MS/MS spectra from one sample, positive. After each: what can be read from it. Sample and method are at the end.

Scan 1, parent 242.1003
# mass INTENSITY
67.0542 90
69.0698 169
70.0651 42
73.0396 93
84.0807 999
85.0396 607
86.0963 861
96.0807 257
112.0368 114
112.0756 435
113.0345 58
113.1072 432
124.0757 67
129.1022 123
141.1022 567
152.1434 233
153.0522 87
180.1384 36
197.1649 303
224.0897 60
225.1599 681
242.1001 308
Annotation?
Ion C9H17NNaO5+, likely [M+Na]+ of C9H17NO5; structure open. RT 1.9 min.

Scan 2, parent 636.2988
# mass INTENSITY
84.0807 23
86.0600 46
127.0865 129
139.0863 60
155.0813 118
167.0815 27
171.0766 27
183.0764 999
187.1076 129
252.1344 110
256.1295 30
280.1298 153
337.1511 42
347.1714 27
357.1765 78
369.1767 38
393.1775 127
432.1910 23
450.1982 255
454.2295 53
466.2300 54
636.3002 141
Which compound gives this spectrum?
Candidate ion formulas, none certain: C28H42N7O10+, score 0.13. By mass alone: 155.0813 C7H11N2O2+, 139.0863 C7H11N2O+, 127.0865 C6H11N2O+. RT 1.9 min.

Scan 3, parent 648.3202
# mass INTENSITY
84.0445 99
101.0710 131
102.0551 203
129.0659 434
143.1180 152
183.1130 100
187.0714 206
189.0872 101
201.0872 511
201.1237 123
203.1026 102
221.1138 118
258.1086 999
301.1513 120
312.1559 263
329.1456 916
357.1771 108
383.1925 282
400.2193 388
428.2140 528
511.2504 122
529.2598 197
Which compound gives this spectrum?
By mass alone: 143.1180 C7H15N2O+, 129.0659 C5H9N2O2+, 102.0551 C4H8NO2+, 101.0710 C4H9N2O+, 84.0445 C4H6NO+. RT 2.0 min.

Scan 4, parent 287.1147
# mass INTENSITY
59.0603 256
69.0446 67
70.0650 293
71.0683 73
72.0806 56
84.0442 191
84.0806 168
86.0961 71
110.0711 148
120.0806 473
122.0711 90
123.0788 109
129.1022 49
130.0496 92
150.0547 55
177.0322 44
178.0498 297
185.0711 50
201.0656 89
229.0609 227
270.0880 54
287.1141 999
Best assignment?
Candidate ion formulas, none certain: C14H15N4O3+, score 0.79. Top candidate: [M+H]+ of C14H14N4O3. If C14H15N4O3+: peaks explained: 270.0880 C14H12N3O3+, 229.0609 C12H9N2O3+, 201.0656 C11H9N2O2+, 185.0711 C11H9N2O+, 178.0498 C9H8NO3+, 150.0547 C8H8NO2+, 130.0496 C5H8NO3+, 122.0711 C6H8N3+, 120.0806 C8H10N+, 110.0711 C5H8N3+, 84.0806 C5H10N+, 84.0442 C4H6NO+, 72.0806 C4H10N+, 70.0650 C4H8N+, 69.0446 C3H5N2+, 59.0603 C2H7N2+. Losses from the precursor: NH3 to 270.0880. RT 2.0 min.

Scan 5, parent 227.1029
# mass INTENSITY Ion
55.0548 54 C4H7+
67.0549 46 C5H7+
68.0502 249 C4H6N+
69.0706 46 C5H9+
70.0658 999 C4H8N+
72.0450 28
81.0706 46 C6H9+
84.0453 335 C4H6NO+
84.0817 63 C5H10N+
86.0610 363 C4H8NO+
86.0973 644 C5H12N+
93.0708 36
95.0866 55
110.0727 28
114.0563 139
114.0926 34
116.0720 65
125.0724 32
153.1407 43
181.0996 93
181.1361 36
209.0950 59
What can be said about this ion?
Ion C10H15N2O4+, likely [M+H]+ of C10H14N2O4; structure open. Likely class: Carboxylic acids and derivatives. A better scan would help confirm this. RT 1.9 min.

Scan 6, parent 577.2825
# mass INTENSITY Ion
84.0807 160 C5H10N+
86.0599 171 C4H8NO+
127.0866 92 C6H11N2O+
129.1023 103 C6H13N2O+
141.0659 192 C6H9N2O2+
143.1179 250 C7H15N2O+
159.0765 452 C6H11N2O3+
173.1285 86 C8H17N2O2+
185.0925 100 C8H13N2O3+
187.0715 748 C7H11N2O4+
187.1081 110 C8H15N2O3+
201.1237 125 C9H17N2O3+
203.1030 123
213.0874 84
221.1136 176
230.1133 74 C9H16N3O4+
258.1087 999 C10H16N3O5+
272.1616 77
329.1823 230 C14H25N4O5+
357.1769 250 C15H25N4O6+
359.1563 111 C14H23N4O7+
458.2246 98 C19H32N5O8+
What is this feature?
Ion C23H41N6O11+, likely [M+H]+ of C23H40N6O11; structure open. A better scan would help confirm this. RT 1.9 min.
Ranked candidates for C23H40N6O11 [M+H]+: CC(C)C(NC(=O)C(N)C(C)O)C(=O)NC(CC(=O)O)C(=O)NC(CC(=O)O)C(=O)NC(CCCCN)C(=O)O (in silico) 0.11; none of these 0.89

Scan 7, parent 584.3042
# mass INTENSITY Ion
84.0806 93 C5H10N+
86.0599 255 C4H8NO+
86.0963 69 C5H12N+
127.0864 142 C6H11N2O+
129.1020 134 C6H13N2O+
143.0815 91 C6H11N2O2+
143.1179 80 C7H15N2O+
147.1129 69 C6H15N2O2+
155.0814 94 C7H11N2O2+
157.0971 68 C7H13N2O2+
171.0764 290 C7H11N2O3+
187.1077 958 C8H15N2O3+
226.1552 175 C11H20N3O2+
244.1296 193
244.1656 538 C11H22N3O3+
268.1288 67 C12H18N3O4+
286.1405 72 C13H16N7O+
301.1874 230 C13H25N4O4+
357.1765 999 C15H25N4O6+
398.2043 60
414.2348 898 C18H32N5O6+
428.2141 64 C18H30N5O7+
Annotation?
Ion C25H42N7O9+, likely [M+H]+ of C25H41N7O9; structure open. A better scan would help confirm this. RT 1.9 min.

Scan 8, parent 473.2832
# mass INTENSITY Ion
70.0648 986 C4H8N+
72.0805 93 C4H10N+
86.0597 94 C4H8NO+
86.0960 128 C5H12N+
101.0705 752 C4H9N2O+
112.0865 304 C5H10N3+
115.0862 529 C5H11N2O+
122.0708 146 C6H8N3+
129.0654 340 C5H9N2O2+
152.0813 118 C7H10N3O+
169.1080 131 C7H13N4O+
197.1030 184 C8H13N4O2+
211.1188 228 C9H15N4O2+
215.1137 285 C8H15N4O3+
268.1400 225 C11H18N5O3+
285.1670 397 C11H21N6O3+
325.1615 140 C13H21N6O4+
328.1979 384 C14H26N5O4+
338.0798 116
360.1989 404 C13H26N7O5+
361.0151 195
473.2830 999 precursor
What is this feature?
Ion formula probably C19H37N8O6+. RT 1.9 min.

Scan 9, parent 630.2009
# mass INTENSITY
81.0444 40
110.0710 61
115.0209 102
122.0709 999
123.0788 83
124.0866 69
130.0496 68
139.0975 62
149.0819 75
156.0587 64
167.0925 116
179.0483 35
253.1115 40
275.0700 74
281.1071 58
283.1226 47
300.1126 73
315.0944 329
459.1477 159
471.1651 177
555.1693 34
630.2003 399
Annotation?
By mass alone: 167.0925 C7H11N4O+, 149.0819 C7H9N4+, 139.0975 C6H11N4+, 130.0496 C5H8NO3+, 124.0866 C6H10N3+, 122.0709 C6H8N3+, 110.0710 C5H8N3+. RT 2.0 min.

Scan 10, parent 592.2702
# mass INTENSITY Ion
84.0808 29
86.0599 36
86.0965 22
115.0865 39
116.0705 32
127.0865 369 C6H11N2O+
141.1021 30
155.0814 183 C7H11N2O2+
169.0972 25
173.0920 23
187.1077 999 C8H15N2O3+
188.1108 34
226.1186 45 C10H16N3O3+
227.1027 23
242.1862 25
244.1292 320 C10H18N3O4+
412.2183 27
428.1872 28
435.1904 22
469.2374 21
592.2769 35
What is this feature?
Ion formula probably C24H39N7NaO9+. Another ion of the same compound would help confirm this. RT 2.0 min.

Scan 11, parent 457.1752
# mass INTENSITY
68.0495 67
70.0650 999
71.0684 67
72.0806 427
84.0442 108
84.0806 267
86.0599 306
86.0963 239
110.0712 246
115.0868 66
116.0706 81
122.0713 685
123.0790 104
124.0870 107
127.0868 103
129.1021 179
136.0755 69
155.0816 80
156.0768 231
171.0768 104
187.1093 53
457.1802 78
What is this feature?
Candidate ion formulas, none certain: C19H29N4O7S+, score 0.33. By mass alone: 171.0768 C7H11N2O3+, 156.0768 C6H10N3O2+, 155.0816 C7H11N2O2+, 136.0755 C8H10NO+, 129.1021 C6H13N2O+, 127.0868 C6H11N2O+, 124.0870 C6H10N3+, 122.0713 C6H8N3+, 116.0706 C5H10NO2+, 115.0868 C5H11N2O+, 110.0712 C5H8N3+, 86.0963 C5H12N+, 86.0599 C4H8NO+, 84.0806 C5H10N+, 84.0442 C4H6NO+, 72.0806 C4H10N+, 70.0650 C4H8N+, 68.0495 C4H6N+. RT 1.9 min.

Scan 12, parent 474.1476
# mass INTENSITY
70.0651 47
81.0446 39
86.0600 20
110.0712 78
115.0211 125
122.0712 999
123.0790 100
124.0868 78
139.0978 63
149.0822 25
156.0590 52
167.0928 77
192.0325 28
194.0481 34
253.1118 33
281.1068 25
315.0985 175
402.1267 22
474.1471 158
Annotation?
Candidate ion formulas, none certain: C21H25ClN7O2S+, score 0.22. By mass alone: 167.0928 C7H11N4O+, 139.0978 C6H11N4+, 124.0868 C6H10N3+, 122.0712 C6H8N3+, 110.0712 C5H8N3+. RT 2.0 min.

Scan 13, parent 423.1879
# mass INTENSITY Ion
68.0498 66 C4H6N+
70.0291 69 C3H4NO+
70.0654 508 C4H8N+
72.0811 306 C4H10N+
84.0449 84 C4H6NO+
84.0813 113 C5H10N+
86.0605 251 C4H8NO+
86.0969 124 C5H12N+
110.0720 90 C5H8N3+
115.0875 64
116.0712 84 C5H10NO2+
120.0816 999 C8H10N+
122.0721 144 C6H8N3+
129.1030 175 C6H13N2O+
146.0978 62
147.0774 285
191.0679 110 C9H9N3O2+•
191.1199 65
201.0888 430 C11H11N3O+•
276.1221 135 C15H18NO4+
277.1213 63
320.1638 153
Which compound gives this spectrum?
Ion C19H27N4O7+, likely [M+H]+ of C19H26N4O7; structure open. A better scan would help confirm this. RT 2.0 min.

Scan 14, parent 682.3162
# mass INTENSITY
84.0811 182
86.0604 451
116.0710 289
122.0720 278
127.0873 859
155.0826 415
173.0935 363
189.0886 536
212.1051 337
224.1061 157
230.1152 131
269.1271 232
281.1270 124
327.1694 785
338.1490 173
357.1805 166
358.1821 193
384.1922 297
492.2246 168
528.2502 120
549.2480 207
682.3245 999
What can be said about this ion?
By mass alone: 116.0710 C5H10NO2+, 86.0604 C4H8NO+, 84.0811 C5H10N+. RT 1.9 min.

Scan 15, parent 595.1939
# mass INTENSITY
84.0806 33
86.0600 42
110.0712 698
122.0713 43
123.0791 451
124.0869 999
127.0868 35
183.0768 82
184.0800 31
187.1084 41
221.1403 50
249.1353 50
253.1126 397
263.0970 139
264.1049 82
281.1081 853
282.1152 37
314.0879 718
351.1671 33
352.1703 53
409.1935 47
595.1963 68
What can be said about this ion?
By mass alone: 124.0869 C6H10N3+, 110.0712 C5H8N3+. RT 2.0 min.

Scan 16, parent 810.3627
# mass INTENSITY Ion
127.0865 70 C6H11N2O+
143.0815 47 C6H11N2O2+
155.0815 44 C7H11N2O2+
171.0766 212 C7H11N2O3+
183.0766 24
187.1079 169 C8H15N2O3+
211.1080 33
244.1294 50
268.1298 114
284.1248 56
325.1509 40
341.1461 29
357.1771 273
381.1777 51
426.1998 22
438.1989 135
454.2298 999
511.2504 68
535.2518 21
606.2800 21
624.2978 883
810.3633 170 precursor
What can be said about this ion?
Ion C34H52N9O14+, likely [M+H]+ of C34H51N9O14; structure open. RT 2.0 min.
Ranked candidates for C34H51N9O14 [M+H]+: CC(NC(=O)C1CCCN1C(=O)CNC(=O)C1CC(O)CN1C(=O)C1CCCN1C(=O)CNC(=O)C1CC(O)CN1C(=O)C(CCC(=O)O)NC(=O)CN)C(=O)O (in silico) 0.14; none of these 0.86

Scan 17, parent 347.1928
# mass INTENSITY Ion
60.0444 28
70.0650 145 C4H8N+
72.0806 93 C4H10N+
74.0599 677 C3H8NO+
84.0442 169 C4H6NO+
84.0806 68 C5H10N+
86.0963 999 C5H12N+
87.0998 34
102.0548 33
110.0712 40 C5H8N3+
120.0807 77 C8H10N+
122.0715 29
129.1023 37
143.1180 612 C7H15N2O+
152.1067 32
159.0765 195 C6H11N2O3+
171.1129 52 C8H15N2O2+
177.0874 358 C6H13N2O4+
187.0716 95 C7H11N2O4+
244.0938 42
272.1611 55 C12H22N3O4+ loss of C2H5NO2
329.1836 29
Which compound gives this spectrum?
Ion C14H27N4O6+, likely [M+H]+ of C14H26N4O6; structure open. RT 2.0 min.

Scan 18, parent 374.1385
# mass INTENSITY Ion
70.0651 337 C4H8N+
84.0444 91 C4H6NO+
114.0551 22
116.0707 999 C5H10NO2+
139.0867 180 C7H11N2O+
148.0428 37
167.0817 374 C8H11N2O2+
176.0379 37
178.0502 141 C9H8NO3+
195.0767 391 C9H11N2O3+
231.0803 22
259.0751 139 C10H15N2O4S+
310.1406 26
What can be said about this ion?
Ion C15H24N3O6S+, likely [M+H]+ of C15H23N3O6S; structure open. RT 1.9 min.
Ranked candidates: CS(=O)CCC(NC(=O)C1CCC(=O)N1)C(=O)N1CCCC1C(=O)O as [M+H]+ (in silico) 0.13; CS(=O)CCC(NC(=O)C(N)CCC(=O)O)C(=O)N1CCCC1C(=O)O as [M+H-H2O]+ (in silico) 0.06; none of these 0.81

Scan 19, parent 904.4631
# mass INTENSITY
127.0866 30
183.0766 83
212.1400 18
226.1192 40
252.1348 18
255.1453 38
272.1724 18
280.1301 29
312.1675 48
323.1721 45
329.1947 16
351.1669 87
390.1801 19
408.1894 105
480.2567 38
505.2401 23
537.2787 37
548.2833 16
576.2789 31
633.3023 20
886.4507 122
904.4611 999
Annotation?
Losses from the precursor: H2O to 886.4507. By mass alone: 127.0866 C6H11N2O+. RT 2.0 min.

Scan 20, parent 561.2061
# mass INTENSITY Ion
81.0447 27
86.0600 43 C4H8NO+
110.0712 452 C5H8N3+
122.0712 130 C6H8N3+
123.0790 398 C6H9N3+•
124.0869 729 C6H10N3+
127.0865 23
139.0977 155 C6H11N4+
165.0772 22
167.0928 999 C7H11N4O+
187.1078 138 C8H15N2O3+
189.0868 22
221.1401 41
236.0855 44 C11H14N3OS+
249.1349 31
253.1119 26
281.1070 31
282.1147 22
357.1771 28
383.6963 27
395.1211 595
454.2299 26
Annotation?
Ion formula probably C24H33N8O4S2+. Another ion of the same compound would help confirm this. RT 2.0 min.

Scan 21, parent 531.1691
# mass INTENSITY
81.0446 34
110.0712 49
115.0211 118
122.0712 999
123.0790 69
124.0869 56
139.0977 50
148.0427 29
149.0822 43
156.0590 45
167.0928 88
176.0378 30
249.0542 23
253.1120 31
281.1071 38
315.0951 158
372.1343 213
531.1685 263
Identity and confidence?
By mass alone: 167.0928 C7H11N4O+, 139.0977 C6H11N4+, 124.0869 C6H10N3+, 122.0712 C6H8N3+. RT 1.9 min.

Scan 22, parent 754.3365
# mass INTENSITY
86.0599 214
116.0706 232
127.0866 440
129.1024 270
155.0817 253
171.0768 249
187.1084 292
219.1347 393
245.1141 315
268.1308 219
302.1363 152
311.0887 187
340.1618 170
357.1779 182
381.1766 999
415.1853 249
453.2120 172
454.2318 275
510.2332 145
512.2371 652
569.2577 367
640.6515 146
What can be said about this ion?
By mass alone: 171.0768 C7H11N2O3+, 155.0817 C7H11N2O2+, 129.1024 C6H13N2O+, 127.0866 C6H11N2O+, 116.0706 C5H10NO2+, 86.0599 C4H8NO+. RT 1.9 min.

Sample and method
Organism: Burkholderia
Mass spectrometer: Orbitrap ID-X
Study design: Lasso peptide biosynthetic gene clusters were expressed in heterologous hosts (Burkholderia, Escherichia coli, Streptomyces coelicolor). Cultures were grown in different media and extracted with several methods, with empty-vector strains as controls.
Method: Orbitrap ID-X LC-MS/MS
Extract: XAD resin
Medium: M9
Dataset: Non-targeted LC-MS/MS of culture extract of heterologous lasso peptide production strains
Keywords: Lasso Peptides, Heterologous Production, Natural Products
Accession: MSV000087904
